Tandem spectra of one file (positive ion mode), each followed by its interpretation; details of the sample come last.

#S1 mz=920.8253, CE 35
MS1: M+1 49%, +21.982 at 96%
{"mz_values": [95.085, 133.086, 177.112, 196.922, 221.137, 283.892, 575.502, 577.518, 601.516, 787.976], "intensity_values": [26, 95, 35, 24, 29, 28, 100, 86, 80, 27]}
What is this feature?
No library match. Formula: undetermined. Fragments with one fitting formula: 95.085 C7H11+. Eluted at 10.7 min.

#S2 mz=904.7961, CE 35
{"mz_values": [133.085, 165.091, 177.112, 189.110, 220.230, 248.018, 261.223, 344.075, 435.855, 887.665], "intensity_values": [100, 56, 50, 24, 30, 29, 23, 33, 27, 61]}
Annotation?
Ion formula probably C56H106NO7+. A better scan would help confirm this. Eluted at 10.7 min.

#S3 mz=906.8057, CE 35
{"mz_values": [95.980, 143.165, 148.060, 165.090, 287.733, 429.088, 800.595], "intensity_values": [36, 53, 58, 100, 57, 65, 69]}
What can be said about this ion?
Ion formula probably C56H106NO7+. What was isolated is the M+2 isotope of that ion. Eluted at 10.7 min.

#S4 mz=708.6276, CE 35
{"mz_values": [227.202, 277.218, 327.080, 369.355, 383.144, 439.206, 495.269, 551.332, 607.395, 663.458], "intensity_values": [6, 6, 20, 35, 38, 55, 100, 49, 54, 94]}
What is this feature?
Ion formula probably C47H82NO3+. A better scan would help confirm this. Some main peaks are unassigned, so the spectrum may be mixed. The spectrum may be mixed. Eluted at 10.7 min.

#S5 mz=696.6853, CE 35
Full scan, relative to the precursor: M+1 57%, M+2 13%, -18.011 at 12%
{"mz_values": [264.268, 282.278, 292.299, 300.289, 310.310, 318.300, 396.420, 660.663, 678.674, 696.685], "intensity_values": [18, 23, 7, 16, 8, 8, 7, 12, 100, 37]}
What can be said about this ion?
Tentatively the lipid Cer 44:0;O3 (C44H89NO4, [M+H]+). Eluted at 10.7 min.
Peak assignments: 264.268 C18H34N+; 282.278 C18H36NO+; 292.299 C20H38N+; 300.289 C18H38NO2+; 310.310 C20H40NO+; 318.300 C18H40NO3+; 396.420 C26H54NO+; 660.663 C44H86NO2+ (2 H2O lost); 678.674 C44H88NO3+ (H2O lost); 696.685 C44H90NO4+ precursor

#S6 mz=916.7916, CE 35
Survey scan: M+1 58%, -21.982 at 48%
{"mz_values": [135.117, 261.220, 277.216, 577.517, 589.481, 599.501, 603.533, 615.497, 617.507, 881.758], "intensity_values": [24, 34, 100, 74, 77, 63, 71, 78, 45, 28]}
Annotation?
Ion formula probably C57H106NO7+. Eluted at 10.7 min.
Peak assignments: 135.117 C10H15+; 261.220 C18H29O+; 277.216 C18H29O2+; 577.517 C37H69O4+; 589.481 C37H65O5+; 599.501 C39H67O4+; 603.533 C39H71O4+; 615.497 C39H67O5+; 881.758 C57H101O6+ (H2O + NH3 lost)

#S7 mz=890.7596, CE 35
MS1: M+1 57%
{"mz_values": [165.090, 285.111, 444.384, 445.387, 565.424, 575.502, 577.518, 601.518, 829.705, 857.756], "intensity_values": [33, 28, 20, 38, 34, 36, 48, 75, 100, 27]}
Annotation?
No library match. Formula: undetermined. Eluted at 10.7 min.

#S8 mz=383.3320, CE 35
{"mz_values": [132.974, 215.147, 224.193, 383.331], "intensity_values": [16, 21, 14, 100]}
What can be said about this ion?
Composition C27H43O+; not identified further. A better scan would help confirm this. Eluted at 10.7 min.

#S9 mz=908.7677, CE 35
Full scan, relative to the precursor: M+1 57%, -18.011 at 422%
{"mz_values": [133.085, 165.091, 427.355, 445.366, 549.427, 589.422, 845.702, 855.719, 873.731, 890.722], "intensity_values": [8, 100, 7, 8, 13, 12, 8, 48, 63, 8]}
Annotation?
Ion C58H102NO6+, likely [M+NH4]+ of C58H98O6; structure open. Eluted at 10.7 min.
Peak assignments: 165.091 C10H13O2+; 427.355 C29H47O2+; 445.366 C29H49O3+; 549.427 C37H57O3+; 845.702 C56H93O5+ (C2H9NO lost); 855.719 C58H95O4+ (2 H2O + NH3 lost); 873.731 C58H97O5+ (H2O + NH3 lost)

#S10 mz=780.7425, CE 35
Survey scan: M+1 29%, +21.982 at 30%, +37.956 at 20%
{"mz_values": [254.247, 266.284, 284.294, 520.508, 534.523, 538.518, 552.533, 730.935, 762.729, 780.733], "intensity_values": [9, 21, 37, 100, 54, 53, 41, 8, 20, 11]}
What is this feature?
[M+H]+ of C49H97NO5; a weak lead is CCCCCCCCCCCCCCCC(O)C(CO)NC(=O)CC(CCCCCCCCCCCCC)OC(=O)CCCCCCCCCCCCCC or something close to it. Class: Fatty Acyls. Eluted at 10.7 min.
Peak assignments: 254.247 C16H32NO+; 266.284 C18H36N+; 284.294 C18H38NO+; 520.508 C34H66NO2+; 534.523 C35H68NO2+; 538.518 C34H68NO3+; 552.533 C35H70NO3+; 762.729 C49H96NO4+ (H2O lost); 780.733 C49H98NO5+ precursor
Chance of each structure for C49H97NO5 [M+H]+: CCCCCCCCCCCCCCCC(O)C(CO)NC(=O)CC(CCCCCCCCCCCCC)OC(=O)CCCCCCCCCCCCCC (0.63); CCCCCCCCCCCCCCCC(O)C(CO)NC(=O)CCCCCCCCCCCCCCCOC(=O)CCCCCCCCCCCCCC (0.08); not listed (0.29)

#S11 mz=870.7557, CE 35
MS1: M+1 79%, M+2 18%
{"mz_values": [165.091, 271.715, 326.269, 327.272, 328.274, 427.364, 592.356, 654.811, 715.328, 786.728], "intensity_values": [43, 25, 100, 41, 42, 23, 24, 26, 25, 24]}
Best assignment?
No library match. Formula: undetermined. Fragments with one fitting formula: 165.091 C10H13O2+. Eluted at 10.7 min.

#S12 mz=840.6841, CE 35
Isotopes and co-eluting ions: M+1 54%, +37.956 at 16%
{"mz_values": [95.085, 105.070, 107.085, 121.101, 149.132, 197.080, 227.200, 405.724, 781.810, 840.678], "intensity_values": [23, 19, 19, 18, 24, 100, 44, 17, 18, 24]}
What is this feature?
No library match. Formula: undetermined. Fragments with one fitting formula: 149.132 C11H17+, 121.101 C9H13+, 107.085 C8H11+, 105.070 C8H9+, 95.085 C7H11+. Eluted at 10.7 min.

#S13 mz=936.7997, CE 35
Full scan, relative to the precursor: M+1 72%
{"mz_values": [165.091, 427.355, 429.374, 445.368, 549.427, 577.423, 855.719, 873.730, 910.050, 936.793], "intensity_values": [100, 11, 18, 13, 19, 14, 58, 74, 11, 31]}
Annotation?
Ion formula probably C60H106NO6+. Eluted at 10.7 min.
Peak assignments: 165.091 C10H13O2+; 427.355 C29H47O2+; 445.368 C29H49O3+; 549.427 C37H57O3+; 855.719 C58H95O4+ (C2H11NO2 lost); 873.730 C58H97O5+ (C2H9NO lost); 936.793 C60H106NO6+ precursor

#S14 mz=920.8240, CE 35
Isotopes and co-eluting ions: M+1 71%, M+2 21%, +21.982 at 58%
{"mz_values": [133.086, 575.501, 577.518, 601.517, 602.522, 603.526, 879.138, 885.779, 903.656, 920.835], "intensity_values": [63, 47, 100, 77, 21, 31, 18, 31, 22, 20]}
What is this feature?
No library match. Formula: undetermined. Eluted at 10.7 min.

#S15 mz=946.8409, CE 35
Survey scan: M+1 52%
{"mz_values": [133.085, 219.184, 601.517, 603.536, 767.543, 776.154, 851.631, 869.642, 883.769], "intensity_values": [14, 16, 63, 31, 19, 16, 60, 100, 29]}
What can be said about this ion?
Ion formula probably C59H112NO7+. A better scan would help confirm this. Some main peaks are unassigned, so the spectrum may be mixed. Eluted at 10.7 min.

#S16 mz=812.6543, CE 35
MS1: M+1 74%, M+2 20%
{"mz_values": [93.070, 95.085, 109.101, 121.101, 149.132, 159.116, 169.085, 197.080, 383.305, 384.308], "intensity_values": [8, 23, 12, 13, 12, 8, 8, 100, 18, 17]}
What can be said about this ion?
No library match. Formula: undetermined. Fragments with one fitting formula: 159.116 C12H15+, 149.132 C11H17+, 121.101 C9H13+, 109.101 C8H13+, 95.085 C7H11+, 93.070 C7H9+. Eluted at 10.8 min.

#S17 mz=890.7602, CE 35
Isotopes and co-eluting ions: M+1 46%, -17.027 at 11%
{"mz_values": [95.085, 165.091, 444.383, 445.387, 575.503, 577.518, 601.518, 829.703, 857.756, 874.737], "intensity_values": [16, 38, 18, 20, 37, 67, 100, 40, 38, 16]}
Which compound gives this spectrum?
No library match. Formula: undetermined. Fragments with one fitting formula: 95.085 C7H11+. Eluted at 10.8 min.

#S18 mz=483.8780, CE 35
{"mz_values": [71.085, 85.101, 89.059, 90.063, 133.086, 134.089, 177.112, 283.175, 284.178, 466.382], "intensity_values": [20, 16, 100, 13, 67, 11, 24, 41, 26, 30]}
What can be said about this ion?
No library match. Formula: undetermined. Fragments with one fitting formula: 89.059 C4H9O2+, 85.101 C6H13+, 71.085 C5H11+. The spectrum may be mixed. Eluted at 10.8 min.

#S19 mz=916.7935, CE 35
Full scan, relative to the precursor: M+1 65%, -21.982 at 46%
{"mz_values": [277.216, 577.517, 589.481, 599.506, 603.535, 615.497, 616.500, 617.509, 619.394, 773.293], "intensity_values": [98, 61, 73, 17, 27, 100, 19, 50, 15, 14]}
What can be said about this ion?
Ion formula probably C57H106NO7+. Eluted at 10.8 min.
Peak assignments: 277.216 C18H29O2+; 577.517 C37H69O4+; 589.481 C37H65O5+; 603.535 C39H71O4+; 615.497 C39H67O5+

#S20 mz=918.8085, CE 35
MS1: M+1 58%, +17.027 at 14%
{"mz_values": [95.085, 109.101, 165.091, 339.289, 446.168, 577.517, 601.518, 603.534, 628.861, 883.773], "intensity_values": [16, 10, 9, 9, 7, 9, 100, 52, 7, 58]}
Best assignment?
Ion C57H108NO7+, likely [M+NH4]+ of C57H104O7; structure open. Class: Glycerolipids. Eluted at 10.8 min.
Peak assignments: 95.085 C7H11+; 109.101 C8H13+; 165.091 C10H13O2+; 339.289 C21H39O3+; 577.517 C37H69O4+; 601.518 C39H69O4+; 603.534 C39H71O4+; 883.773 C57H103O6+ (H2O + NH3 lost)

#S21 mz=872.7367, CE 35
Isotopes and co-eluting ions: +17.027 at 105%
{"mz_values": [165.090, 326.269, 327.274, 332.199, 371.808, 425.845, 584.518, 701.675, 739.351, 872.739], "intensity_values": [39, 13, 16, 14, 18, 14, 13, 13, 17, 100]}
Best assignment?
Ion formula probably C55H99O7+. What was isolated is the M+1 isotope of that ion. Eluted at 10.8 min.

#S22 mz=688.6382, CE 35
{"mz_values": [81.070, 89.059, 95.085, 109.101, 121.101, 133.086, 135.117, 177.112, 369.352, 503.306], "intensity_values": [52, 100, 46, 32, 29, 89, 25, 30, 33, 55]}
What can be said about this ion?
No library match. Formula: undetermined. Fragments with one fitting formula: 135.117 C10H15+, 121.101 C9H13+, 109.101 C8H13+, 95.085 C7H11+, 89.059 C4H9O2+, 81.070 C6H9+. The spectrum may be mixed. Eluted at 10.8 min.

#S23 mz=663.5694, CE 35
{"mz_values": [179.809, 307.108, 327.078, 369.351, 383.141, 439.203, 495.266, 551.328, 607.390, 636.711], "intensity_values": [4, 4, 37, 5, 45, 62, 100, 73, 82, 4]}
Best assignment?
Composition C45H75O3+; not identified further. A better scan would help confirm this. Some main peaks are unassigned, so the spectrum may be mixed. Eluted at 10.8 min.

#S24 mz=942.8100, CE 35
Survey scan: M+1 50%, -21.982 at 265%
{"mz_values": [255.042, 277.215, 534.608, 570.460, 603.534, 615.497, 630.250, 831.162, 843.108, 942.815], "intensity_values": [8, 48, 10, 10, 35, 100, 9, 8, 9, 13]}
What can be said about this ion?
Ion formula probably C59H108NO7+. Eluted at 10.8 min.
Peak assignments: 277.215 C18H29O2+; 603.534 C39H71O4+; 615.497 C39H67O5+; 942.815 C59H108NO7+ precursor

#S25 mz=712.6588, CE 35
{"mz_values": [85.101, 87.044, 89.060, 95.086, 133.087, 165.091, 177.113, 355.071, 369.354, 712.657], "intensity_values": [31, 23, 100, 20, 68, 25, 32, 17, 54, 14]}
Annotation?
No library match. Formula: undetermined. Fragments with one fitting formula: 165.091 C10H13O2+, 95.086 C7H11+, 89.060 C4H9O2+, 87.044 C4H7O2+, 85.101 C6H13+. The spectrum may be mixed. Eluted at 10.8 min.

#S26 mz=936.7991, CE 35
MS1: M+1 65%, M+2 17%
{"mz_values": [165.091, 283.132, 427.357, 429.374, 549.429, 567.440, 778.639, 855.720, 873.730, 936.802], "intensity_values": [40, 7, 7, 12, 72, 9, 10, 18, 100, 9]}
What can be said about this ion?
Ion formula probably C60H106NO6+. Eluted at 10.8 min.
Peak assignments: 165.091 C10H13O2+; 283.132 C18H19O3+; 427.357 C29H47O2+; 549.429 C37H57O3+; 567.440 C37H59O4+; 855.720 C58H95O4+ (C2H11NO2 lost); 873.730 C58H97O5+ (C2H9NO lost); 936.802 C60H106NO6+ precursor

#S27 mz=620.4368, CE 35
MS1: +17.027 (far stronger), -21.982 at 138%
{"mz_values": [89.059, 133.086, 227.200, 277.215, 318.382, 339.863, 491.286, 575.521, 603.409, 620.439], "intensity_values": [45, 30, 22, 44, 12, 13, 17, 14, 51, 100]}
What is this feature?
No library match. Formula: undetermined. Neutral losses: NH3 to 603.409. Fragments with one fitting formula: 89.059 C4H9O2+. Eluted at 10.8 min.

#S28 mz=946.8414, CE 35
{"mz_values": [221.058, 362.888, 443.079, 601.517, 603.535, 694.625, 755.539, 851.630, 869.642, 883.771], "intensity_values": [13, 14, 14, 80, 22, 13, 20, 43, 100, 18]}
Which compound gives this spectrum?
Ion formula probably C59H112NO7+. A better scan would help confirm this. Some main peaks are unassigned, so the spectrum may be mixed. Eluted at 10.8 min.

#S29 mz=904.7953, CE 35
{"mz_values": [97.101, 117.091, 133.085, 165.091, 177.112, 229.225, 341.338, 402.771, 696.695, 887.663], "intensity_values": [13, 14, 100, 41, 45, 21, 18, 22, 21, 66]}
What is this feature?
Ion formula probably C56H106NO7+. Eluted at 10.8 min.
Peak assignments: 97.101 C7H13+; 117.091 C6H13O2+; 165.091 C10H13O2+

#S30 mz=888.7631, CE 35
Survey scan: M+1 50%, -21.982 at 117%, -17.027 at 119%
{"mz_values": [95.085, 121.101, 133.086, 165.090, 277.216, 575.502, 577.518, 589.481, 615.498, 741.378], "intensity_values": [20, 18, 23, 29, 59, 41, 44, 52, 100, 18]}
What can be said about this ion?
Ion formula probably C55H102NO7+. Eluted at 10.8 min.
Peak assignments: 95.085 C7H11+; 121.101 C9H13+; 165.090 C10H13O2+; 277.216 C18H29O2+; 575.502 C37H67O4+; 577.518 C37H69O4+; 589.481 C37H65O5+; 615.498 C39H67O5+

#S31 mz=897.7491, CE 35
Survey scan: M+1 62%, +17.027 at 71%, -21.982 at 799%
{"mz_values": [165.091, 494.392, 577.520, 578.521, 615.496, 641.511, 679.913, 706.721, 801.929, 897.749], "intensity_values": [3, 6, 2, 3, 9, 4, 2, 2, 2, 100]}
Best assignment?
Ion formula probably C55H102NaO7+. Eluted at 10.8 min.
Peak assignments: 165.091 C10H13O2+; 641.511 C39H70NaO5+; 897.749 C55H102NaO7+ precursor

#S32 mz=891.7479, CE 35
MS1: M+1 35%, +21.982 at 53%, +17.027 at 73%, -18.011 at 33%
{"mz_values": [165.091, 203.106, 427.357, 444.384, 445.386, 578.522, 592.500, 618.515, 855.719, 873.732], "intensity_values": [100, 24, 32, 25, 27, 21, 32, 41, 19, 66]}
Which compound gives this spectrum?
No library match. Formula: undetermined. Eluted at 10.8 min.

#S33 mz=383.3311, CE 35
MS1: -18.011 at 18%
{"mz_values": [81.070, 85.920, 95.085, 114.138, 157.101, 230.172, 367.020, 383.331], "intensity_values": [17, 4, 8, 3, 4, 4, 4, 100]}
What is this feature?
Ion C27H43O+, likely [M+H]+ of C27H42O; structure open. Class: Steroids and steroid derivatives. Eluted at 10.8 min.
Peak assignments: 81.070 C6H9+; 95.085 C7H11+; 157.101 C12H13+; 383.331 C27H43O+ precursor
Chance of each structure for C27H42O [M+H]+: 3,5-cholestadien-7-one, CC(C)CCCC(C)C1CCC2C3C(=O)C=C4C=CCCC4(C)C3CCC12C (0.16); CC(C)CCCC(C)C1CCC2C3=CC(=O)C45CC4CCC5(C)C3CCC21C (0.08); CC(C)CCCC(C)C1CCC2C3=CC=C4CC(=O)CCC4(C)C3CCC21C (0.07); CC(C)CCCC(C)C1CCC2C3=CC(=O)C4CC=CCC4(C)C3CCC21C (0.05); CC(C)CCCC(C)C1CCC2C3C(C=O)=C4C=CCCC4(C)C3CCC12C (0.04); not listed (0.60)

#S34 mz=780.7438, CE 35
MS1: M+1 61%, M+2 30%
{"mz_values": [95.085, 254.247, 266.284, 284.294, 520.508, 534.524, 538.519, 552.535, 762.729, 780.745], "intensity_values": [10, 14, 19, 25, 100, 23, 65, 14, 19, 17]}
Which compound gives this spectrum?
[M+H]+ of C49H97NO5; a weak lead is CCCCCCCCCCCCCCCC(O)C(CO)NC(=O)CC(CCCCCCCCCCCCC)OC(=O)CCCCCCCCCCCCCC or something close to it. Class: Fatty Acyls. Eluted at 10.8 min.
Peak assignments: 95.085 C7H11+; 254.247 C16H32NO+; 266.284 C18H36N+; 284.294 C18H38NO+; 520.508 C34H66NO2+; 534.524 C35H68NO2+; 538.519 C34H68NO3+; 552.535 C35H70NO3+; 762.729 C49H96NO4+ (H2O lost); 780.745 C49H98NO5+ precursor
Chance of each structure for C49H97NO5 [M+H]+: CCCCCCCCCCCCCCCC(O)C(CO)NC(=O)CC(CCCCCCCCCCCCC)OC(=O)CCCCCCCCCCCCCC (0.61); CCCCCCCCCCCCCCCC(O)C(CO)NC(=O)CCCCCCCCCCCCCCCOC(=O)CCCCCCCCCCCCCC (0.08); not listed (0.31)

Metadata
Source: Homo sapiens
Acquired on: Obitrap ID-X Tribrid
Run details: material: tibial bone; time: 219 days post-mortem; decomposition stage: Skeletonised; clinical group: deceased body donor; method: reversed-phase C18, positive ESI, lipidomics
Project: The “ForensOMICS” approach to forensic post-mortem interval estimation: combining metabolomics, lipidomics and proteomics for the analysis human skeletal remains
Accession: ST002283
